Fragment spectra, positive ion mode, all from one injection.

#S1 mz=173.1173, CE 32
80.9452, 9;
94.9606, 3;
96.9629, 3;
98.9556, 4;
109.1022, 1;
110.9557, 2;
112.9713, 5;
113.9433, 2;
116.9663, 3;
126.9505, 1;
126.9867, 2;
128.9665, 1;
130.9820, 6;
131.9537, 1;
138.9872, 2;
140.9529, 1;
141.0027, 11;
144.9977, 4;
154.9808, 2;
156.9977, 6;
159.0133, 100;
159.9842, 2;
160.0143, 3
Composition C9H17O3+; not identified further. May be an in-source fragment. Much of the strong signal is not assigned to this ion. The spectrum may be mixed. It comes off at 9.3 min.

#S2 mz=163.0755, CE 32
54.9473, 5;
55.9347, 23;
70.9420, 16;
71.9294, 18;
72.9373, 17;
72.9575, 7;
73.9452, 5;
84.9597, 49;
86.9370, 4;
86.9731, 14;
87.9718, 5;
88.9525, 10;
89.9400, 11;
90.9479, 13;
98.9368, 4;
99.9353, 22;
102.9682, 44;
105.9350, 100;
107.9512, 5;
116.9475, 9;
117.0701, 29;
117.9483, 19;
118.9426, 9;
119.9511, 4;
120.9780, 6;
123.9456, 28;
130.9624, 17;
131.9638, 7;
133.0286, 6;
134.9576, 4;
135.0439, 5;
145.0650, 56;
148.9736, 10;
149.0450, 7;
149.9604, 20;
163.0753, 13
Likely formula C10H10O2 ([M+H]+, ion C10H11O2+). Much of the strong signal is not assigned to this ion. The spectrum may be mixed. It comes off at 9.3 min.

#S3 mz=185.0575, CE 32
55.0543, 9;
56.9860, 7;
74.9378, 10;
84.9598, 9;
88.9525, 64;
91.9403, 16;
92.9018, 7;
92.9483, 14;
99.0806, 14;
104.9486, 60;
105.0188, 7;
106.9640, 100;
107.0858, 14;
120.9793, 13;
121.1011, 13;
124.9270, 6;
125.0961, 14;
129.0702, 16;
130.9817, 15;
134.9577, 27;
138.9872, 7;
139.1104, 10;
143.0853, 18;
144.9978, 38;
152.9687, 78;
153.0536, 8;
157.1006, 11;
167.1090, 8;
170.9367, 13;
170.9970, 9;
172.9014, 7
Composition C10H10NaO2+; not identified further. This ion alone may not settle the call. Much of the strong signal is not assigned to this ion. The spectrum may be mixed. It comes off at 9.3 min.

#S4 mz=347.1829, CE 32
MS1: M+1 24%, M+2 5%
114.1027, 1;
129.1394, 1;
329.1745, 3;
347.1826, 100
Tentative composition C18H28NaO5+. A better scan would help confirm this. It comes off at 9.4 min.

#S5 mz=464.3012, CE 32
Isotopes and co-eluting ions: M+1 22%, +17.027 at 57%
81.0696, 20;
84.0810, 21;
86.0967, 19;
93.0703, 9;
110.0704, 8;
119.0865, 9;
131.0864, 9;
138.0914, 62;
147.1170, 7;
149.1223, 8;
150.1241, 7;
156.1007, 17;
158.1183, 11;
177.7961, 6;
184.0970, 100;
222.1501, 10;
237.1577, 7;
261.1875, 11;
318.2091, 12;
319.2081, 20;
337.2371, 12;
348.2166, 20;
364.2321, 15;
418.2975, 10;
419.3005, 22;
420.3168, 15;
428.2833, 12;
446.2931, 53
By mass alone: 150.1241 C5H16N3O2+, 147.1170 C11H15+, 138.0914 C8H12NO+, 93.0703 C7H9+, 86.0967 C5H12N+, 84.0810 C5H10N+, 81.0696 C6H9+. Possible markers: 86.0967 (leucine or isoleucine immonium), 84.0810 (lysine or pipecolate immonium). It comes off at 9.4 min.

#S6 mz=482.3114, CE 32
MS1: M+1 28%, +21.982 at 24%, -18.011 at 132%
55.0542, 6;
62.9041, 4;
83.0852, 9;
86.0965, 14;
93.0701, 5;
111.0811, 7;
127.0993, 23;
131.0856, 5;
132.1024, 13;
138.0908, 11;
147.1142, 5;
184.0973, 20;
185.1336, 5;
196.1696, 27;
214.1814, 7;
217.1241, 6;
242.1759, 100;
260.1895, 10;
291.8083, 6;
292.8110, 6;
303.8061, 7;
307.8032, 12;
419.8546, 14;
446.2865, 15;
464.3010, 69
Composition C26H44NO7+; not identified further. A better scan would help confirm this. Confidence 0.97. It comes off at 9.4 min.
Peak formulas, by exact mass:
55.0542: C4H7+
83.0852: C6H11+
86.0965: C5H12N+
93.0701: C7H9+
111.0811: C7H11O+
131.0856: C10H11+
132.1024: C6H14NO2+
138.0908: C8H12NO+
184.0973: C9H14NO3+
185.1336: C14H17+
196.1696: C12H22NO+
242.1759: C13H24NO3+
464.3010: C26H42NO6+ loss of H2O

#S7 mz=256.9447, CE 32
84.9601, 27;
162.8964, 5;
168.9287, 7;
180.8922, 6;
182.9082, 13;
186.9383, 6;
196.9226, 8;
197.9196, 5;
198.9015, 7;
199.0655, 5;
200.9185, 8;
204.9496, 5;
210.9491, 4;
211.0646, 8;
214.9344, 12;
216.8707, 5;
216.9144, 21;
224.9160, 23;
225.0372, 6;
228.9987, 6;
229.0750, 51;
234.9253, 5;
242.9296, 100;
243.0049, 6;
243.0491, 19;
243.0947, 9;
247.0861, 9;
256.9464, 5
Likely inorganic or metal-containing ion. Confidence 0.80. The spectrum may be mixed. It comes off at 9.4 min.

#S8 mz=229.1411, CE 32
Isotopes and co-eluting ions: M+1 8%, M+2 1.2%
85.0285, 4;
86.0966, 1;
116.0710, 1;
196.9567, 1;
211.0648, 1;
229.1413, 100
Likely inorganic or metal-containing ion. A better scan would help confirm this. Confidence 0.78. It comes off at 9.4 min.

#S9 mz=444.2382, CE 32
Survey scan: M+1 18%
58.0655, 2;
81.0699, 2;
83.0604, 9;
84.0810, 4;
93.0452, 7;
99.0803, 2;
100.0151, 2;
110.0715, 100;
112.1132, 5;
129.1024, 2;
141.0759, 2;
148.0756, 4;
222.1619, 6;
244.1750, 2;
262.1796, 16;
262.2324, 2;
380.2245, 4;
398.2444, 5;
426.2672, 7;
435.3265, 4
Composition C25H34NO6+; not identified further. A better scan would help confirm this. It comes off at 9.4 min.

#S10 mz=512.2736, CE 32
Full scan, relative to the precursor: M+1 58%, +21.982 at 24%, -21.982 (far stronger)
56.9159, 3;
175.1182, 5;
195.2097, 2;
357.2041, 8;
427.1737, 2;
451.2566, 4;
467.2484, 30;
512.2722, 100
Composition C26H39N3NaO6+; not identified further. This ion alone may not settle the call. It comes off at 9.4 min.

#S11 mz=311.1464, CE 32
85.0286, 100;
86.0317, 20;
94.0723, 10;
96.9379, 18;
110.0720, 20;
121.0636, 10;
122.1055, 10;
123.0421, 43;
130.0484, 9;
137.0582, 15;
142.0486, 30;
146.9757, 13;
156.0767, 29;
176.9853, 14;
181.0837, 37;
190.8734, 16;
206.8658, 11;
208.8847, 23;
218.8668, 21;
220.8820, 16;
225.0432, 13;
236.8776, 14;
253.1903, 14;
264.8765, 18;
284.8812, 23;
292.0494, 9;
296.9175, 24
By mass alone: 156.0767 C6H10N3O2+, 85.0286 C4H5O2+. The spectrum may be mixed. It comes off at 9.4 min.

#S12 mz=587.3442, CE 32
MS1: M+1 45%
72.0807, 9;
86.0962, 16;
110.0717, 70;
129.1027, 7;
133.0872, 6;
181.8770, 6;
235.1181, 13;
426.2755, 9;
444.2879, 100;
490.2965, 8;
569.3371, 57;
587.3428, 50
By mass alone: 129.1027 C6H13N2O+, 110.0717 C5H8N3+, 86.0962 C5H12N+, 72.0807 C4H10N+. Possible markers: 110.0717 (histidine immonium), 86.0962 (leucine or isoleucine immonium). It comes off at 9.4 min.

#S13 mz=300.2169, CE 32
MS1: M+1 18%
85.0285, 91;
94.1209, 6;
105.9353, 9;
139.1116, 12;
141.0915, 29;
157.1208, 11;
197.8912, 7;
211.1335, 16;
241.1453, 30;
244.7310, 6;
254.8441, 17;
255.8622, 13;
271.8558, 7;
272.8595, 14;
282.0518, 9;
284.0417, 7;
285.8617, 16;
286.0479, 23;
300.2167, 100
Tentative composition C16H30NO4+. A better scan would help confirm this. Confidence 0.78. It comes off at 9.5 min.
Peak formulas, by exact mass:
85.0285: C4H5O2+
139.1116: C9H15O+ loss of C7H15NO3
141.0915: C8H13O2+ loss of C8H17NO2
211.1335: C12H19O3+ loss of C4H11NO
300.2167: C16H30NO4+ (precursor)

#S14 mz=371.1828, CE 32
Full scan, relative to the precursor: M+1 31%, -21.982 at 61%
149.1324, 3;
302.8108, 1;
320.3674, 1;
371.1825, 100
Tentative composition C20H28NaO5+. A better scan would help confirm this. Confidence 0.88. It comes off at 9.5 min.
Peak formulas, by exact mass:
149.1324: C11H17+
371.1825: C20H28NaO5+ (precursor)

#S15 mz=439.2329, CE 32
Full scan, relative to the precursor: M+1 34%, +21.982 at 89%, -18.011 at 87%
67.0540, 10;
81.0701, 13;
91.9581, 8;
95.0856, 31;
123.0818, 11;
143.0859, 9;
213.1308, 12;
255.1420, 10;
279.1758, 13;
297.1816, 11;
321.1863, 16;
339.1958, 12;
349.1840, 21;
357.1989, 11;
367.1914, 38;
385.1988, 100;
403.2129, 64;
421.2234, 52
Likely formula C23H34O8 ([M+H]+, ion C23H35O8+). Confidence 0.80. It comes off at 9.5 min.
Peak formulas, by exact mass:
67.0540: C5H7+
81.0701: C6H9+
95.0856: C7H11+
143.0859: C11H11+
339.1958: C22H27O3+ loss of CH8O5
367.1914: C23H27O4+ loss of H8O4
403.2129: C23H31O6+ loss of 2 H2O
421.2234: C23H33O7+ loss of H2O

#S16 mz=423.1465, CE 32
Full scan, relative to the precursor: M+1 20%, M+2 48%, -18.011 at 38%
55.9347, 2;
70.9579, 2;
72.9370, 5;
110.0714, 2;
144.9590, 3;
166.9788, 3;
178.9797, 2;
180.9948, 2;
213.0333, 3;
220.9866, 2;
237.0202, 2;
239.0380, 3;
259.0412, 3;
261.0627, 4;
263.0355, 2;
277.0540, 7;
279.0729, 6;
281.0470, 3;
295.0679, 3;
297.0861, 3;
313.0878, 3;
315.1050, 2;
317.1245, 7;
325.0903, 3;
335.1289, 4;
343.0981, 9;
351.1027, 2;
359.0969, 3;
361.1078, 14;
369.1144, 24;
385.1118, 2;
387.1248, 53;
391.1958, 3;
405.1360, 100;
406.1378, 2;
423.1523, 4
Mass differences fit H2O to 405.1360, 2 H2O to 387.1248, 3 H2O to 369.1144. It comes off at 9.5 min.

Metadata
Sample origin: Homo sapiens
Mass spectrometer: Thermo Q Exactive HF-X Orbitrap
This injection: birth outcome: Not-live birth; clinical group: low semen quality; material: seminal plasma; chromatography: Reversed phase; Acquity UPLC HSS T3 C18 (100 x 2.1mm, 1.8um); seminal quality: LSQ
Project: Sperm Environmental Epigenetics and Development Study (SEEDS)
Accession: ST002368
